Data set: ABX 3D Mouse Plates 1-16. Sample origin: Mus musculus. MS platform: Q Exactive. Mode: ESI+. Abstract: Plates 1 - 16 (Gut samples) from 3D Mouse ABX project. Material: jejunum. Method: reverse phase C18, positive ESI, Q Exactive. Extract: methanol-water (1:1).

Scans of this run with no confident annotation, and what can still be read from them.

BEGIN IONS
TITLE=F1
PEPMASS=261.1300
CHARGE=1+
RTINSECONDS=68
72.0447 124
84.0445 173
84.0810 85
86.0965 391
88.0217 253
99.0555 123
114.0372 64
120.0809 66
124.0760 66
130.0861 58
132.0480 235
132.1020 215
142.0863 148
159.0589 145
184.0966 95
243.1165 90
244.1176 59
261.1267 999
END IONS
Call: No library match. No confident formula.

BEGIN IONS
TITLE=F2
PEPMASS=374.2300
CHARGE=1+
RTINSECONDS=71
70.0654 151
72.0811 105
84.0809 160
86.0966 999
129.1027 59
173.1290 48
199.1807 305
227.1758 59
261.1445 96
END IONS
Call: [M+H]+ of C17H31N3O6; a weak lead is Ile-Ile-Glu, CCC(C)C(N)C(=O)NC(C(=O)NC(CCC(=O)O)C(=O)O)C(C)CC or something close to it. (p = 0.51).
Ranked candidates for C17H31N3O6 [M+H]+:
- Ile-Ile-Glu, CCC(C)C(N)C(=O)NC(C(=O)NC(CCC(=O)O)C(=O)O)C(C)CC (0.16)
- Leu-Leu-Glu, CC(C)CC(N)C(=O)NC(CC(C)C)C(=O)NC(CCC(=O)O)C(=O)O (0.10)
- Ile-Leu-Glu, CCC(C)C(N)C(=O)NC(CC(C)C)C(=O)NC(CCC(=O)O)C(=O)O (0.07)
- Leu-Ile-Glu, CCC(C)C(NC(=O)C(N)CC(C)C)C(=O)NC(CCC(=O)O)C(=O)O (0.05)
- other (0.62)
Peak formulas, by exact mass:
- 70.0654: C4H8N+
- 72.0811: C4H10N+
- 84.0809: C5H10N+
- 86.0966: C5H12N+
- 129.1027: C6H13N2O+
- 173.1290: C8H17N2O2+
- 199.1807: C11H23N2O+
- 227.1758: C12H23N2O2+
- 261.1445: C11H21N2O5+

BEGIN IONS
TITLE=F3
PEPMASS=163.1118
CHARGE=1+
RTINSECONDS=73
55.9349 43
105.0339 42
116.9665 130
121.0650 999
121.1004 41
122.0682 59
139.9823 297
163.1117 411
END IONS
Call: C11H15O+; most likely C11H14O as [M+H]+. No structure assigned. (p = 0.90).
Ranked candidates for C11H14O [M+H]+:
- 4'-Isopropylacetophenone, CC(=O)c1ccc(C(C)C)cc1 (0.44)
- other (0.56)
Peak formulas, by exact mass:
- 105.0339: C7H5O+ loss of C4H10
- 121.0650: C8H9O+ loss of C3H6
- 121.1004: C9H13+ loss of C2H2O
- 163.1117: C11H15O+ (precursor)

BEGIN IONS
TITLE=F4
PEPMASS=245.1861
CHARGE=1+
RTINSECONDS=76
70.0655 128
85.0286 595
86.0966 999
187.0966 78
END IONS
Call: [M+H]+ of C12H24N2O3; a weak lead is Leucylleucine, CC(C)CC(N)C(=O)NC(CC(C)C)C(=O)O or something close to it. Class: Carboxylic acids and derivatives. (p = 0.54).
Ranked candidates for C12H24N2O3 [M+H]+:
- Leucylleucine, CC(C)CC(N)C(=O)NC(CC(C)C)C(=O)O (0.54)
- H-Leu-Ile-OH, CCC(C)C(NC(=O)C(N)CC(C)C)C(=O)O (0.05)
- H-Ile-Leu-OH, CCC(C)C(N)C(=O)NC(CC(C)C)C(=O)O (0.04)
- Isoleucylisoleucine, CCC(C)C(N)C(=O)NC(C(=O)O)C(C)CC (0.03)
- other (0.34)
Peak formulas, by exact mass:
- 70.0655: C4H8N+
- 85.0286: C4H5O2+
- 86.0966: C5H12N+

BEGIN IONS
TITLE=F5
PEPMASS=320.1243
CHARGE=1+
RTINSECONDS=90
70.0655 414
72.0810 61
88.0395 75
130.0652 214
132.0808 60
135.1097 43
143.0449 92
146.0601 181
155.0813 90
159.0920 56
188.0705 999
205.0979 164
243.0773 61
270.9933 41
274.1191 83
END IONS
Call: Likely aspartyltryptophan, NC(CC(=O)O)C(=O)NC(Cc1c[nH]c2ccccc12)C(=O)O or a close isomer (C15H17N3O5, [M+H]+). (p = 0.70).
Ranked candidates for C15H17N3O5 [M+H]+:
- aspartyltryptophan, NC(CC(=O)O)C(=O)NC(Cc1c[nH]c2ccccc12)C(=O)O (0.70)
- NC(CC(=O)NC(Cc1c[nH]c2ccccc12)C(=O)O)C(=O)O (0.03)
- other (0.27)
Peak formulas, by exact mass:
- 70.0655: C4H8N+
- 72.0810: C4H10N+
- 88.0395: C3H6NO2+
- 130.0652: C9H8N+
- 132.0808: C9H10N+
- 143.0449: C5H7N2O3+
- 146.0601: C9H8NO+
- 155.0813: C7H11N2O2+
- 159.0920: C10H11N2+
- 188.0705: C11H10NO2+
- 205.0979: C11H13N2O2+
- 243.0773: C13H11N2O3+ loss of C2H7NO2
- 274.1191: C14H16N3O3+ loss of CH2O2

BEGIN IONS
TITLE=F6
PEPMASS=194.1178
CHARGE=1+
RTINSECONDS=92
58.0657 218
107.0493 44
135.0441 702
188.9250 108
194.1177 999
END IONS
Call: [M]+ of C11H16NO2; best candidate, uncertain: (4-carboxyphenyl)methyl-trimethylazanium, C[N+](C)(C)Cc1ccc(C(=O)O)cc1. (p = 0.57).
Ranked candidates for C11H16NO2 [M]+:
- (4-carboxyphenyl)methyl-trimethylazanium, C[N+](C)(C)Cc1ccc(C(=O)O)cc1 (0.57)
- (3-carboxyphenyl)methyl-trimethylazanium, C[N+](C)(C)Cc1cccc(C(=O)O)c1 (0.06)
- other (0.37)
Peak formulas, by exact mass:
- 58.0657: C3H8N+
- 107.0493: C7H7O+ loss of C4H9NO
- 135.0441: C8H7O2+ loss of C3H9N
- 194.1177: C11H16NO2+ (precursor)

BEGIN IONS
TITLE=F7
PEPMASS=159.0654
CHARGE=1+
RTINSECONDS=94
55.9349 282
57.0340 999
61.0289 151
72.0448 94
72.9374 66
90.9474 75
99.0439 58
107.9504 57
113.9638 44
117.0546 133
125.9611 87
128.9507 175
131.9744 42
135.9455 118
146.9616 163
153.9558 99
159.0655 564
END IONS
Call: Ion formula probably C7H11O4+. (p = 0.74).
Ranked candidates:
- Glyceryl diacetate, CC(=O)OCC(CO)OC(C)=O as [M+H-H2O]+ (0.28)
- (3-acetyloxy-2-hydroxypropyl) acetate, CC(=O)OCC(O)COC(C)=O as [M+H-H2O]+ (0.06)
- 2-acetyloxyprop-1-enyl acetate, CC(=O)OC=C(C)OC(C)=O as [M+H]+ (0.03)
- other (0.63)
Peak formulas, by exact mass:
- 57.0340: C3H5O+
- 61.0289: C2H5O2+ loss of C5H6O2
- 99.0439: C5H7O2+ loss of C2H4O2
- 117.0546: C5H9O3+ loss of C2H2O
- 159.0655: C7H11O4+ (precursor)

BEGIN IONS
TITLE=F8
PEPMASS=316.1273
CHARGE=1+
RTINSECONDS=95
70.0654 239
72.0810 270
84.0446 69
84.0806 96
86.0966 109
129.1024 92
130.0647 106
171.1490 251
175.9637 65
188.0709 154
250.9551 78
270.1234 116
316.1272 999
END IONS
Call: Ion formula probably C14H19N3NaO4+. The call may need more than this one scan. (p = 0.67).
Ranked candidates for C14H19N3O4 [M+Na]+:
- Phe-Gln, NC(=O)CCC(NC(=O)C(N)Cc1ccccc1)C(=O)O (0.57)
- other (0.43)
Peak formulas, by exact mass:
- 70.0654: C4H8N+
- 72.0810: C4H10N+
- 84.0446: C4H6NO+
- 84.0806: C5H10N+
- 86.0966: C5H12N+
- 129.1024: C6H13N2O+
- 130.0647: C9H8N+
- 188.0709: C11H10NO2+
- 316.1272: C14H19N3NaO4+ (precursor)
